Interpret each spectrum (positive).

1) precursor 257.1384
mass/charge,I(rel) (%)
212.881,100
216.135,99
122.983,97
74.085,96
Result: Tentative composition C13H21O5+. Another ion of the same compound would help confirm this. The spectrum may be mixed. Elutes at 15.4 min. CE 30.

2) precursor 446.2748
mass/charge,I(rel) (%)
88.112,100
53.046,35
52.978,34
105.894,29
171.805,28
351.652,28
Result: Tentative composition C22H40NO8+. This scan alone may not settle the call. The spectrum may be mixed. Elutes at 15.4 min. CE 30.

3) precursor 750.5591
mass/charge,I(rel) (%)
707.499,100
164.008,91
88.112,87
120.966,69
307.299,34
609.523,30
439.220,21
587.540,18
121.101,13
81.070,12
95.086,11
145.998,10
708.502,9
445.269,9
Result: Low-mass fragments fit 95.086 C7H11+, 88.112 C5H14N+, 81.070 C6H9+. The spectrum may be mixed. Elutes at 15.4 min. CE 30.

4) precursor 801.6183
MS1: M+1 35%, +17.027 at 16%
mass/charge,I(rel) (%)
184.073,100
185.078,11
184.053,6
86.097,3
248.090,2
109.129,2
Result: [M+H]+ of C45H86NO8P; a weak lead is CCCCCC=CCC=CCCCCCCCC(=O)OC(COC(=O)CCCCCCCCCCCCCCCCCCC)COP(=O)(O)OCCN(C)C or something close to it. The selected precursor is its M+1 isotope peak. (p = 0.52). Elutes at 15.4 min. CE 30.

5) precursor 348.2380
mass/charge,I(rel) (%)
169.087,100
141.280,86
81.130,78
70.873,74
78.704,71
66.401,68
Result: Tentative composition C17H34NO6+. Another ion of the same compound would help confirm this. Some main peaks are unassigned, so the spectrum may be mixed. The spectrum may be mixed. Elutes at 15.4 min. CE 30.

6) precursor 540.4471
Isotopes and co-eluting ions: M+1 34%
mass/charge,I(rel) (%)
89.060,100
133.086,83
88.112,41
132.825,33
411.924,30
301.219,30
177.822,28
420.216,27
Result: Tentative composition C28H62NO8+. (p = 0.55). Elutes at 15.4 min. CE 30.

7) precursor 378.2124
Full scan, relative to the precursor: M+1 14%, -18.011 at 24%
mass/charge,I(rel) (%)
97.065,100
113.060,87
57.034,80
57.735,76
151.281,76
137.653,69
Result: Tentative composition C17H32NO8+. (p = 0.72). Elutes at 15.4 min. CE 30.
Annotated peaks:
  57.034 C3H5O+
  97.065 C6H9O+
  113.060 C6H9O2+

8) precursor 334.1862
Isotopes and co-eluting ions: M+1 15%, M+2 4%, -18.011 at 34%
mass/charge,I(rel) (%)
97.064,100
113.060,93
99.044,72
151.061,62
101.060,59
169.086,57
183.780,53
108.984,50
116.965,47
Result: Ion formula C15H28NO7+; adduct and structure open. This scan alone may not settle the call. (p = 0.94). Elutes at 15.4 min. CE 30.
Annotated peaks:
  97.064 C6H9O+
  99.044 C5H7O2+
  101.060 C5H9O2+
  113.060 C6H9O2+
  151.061 C5H11O5+
  169.086 C9H13O3+

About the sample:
Mass spectrometer: Thermo Orbitrap ID-X Tribrid
Study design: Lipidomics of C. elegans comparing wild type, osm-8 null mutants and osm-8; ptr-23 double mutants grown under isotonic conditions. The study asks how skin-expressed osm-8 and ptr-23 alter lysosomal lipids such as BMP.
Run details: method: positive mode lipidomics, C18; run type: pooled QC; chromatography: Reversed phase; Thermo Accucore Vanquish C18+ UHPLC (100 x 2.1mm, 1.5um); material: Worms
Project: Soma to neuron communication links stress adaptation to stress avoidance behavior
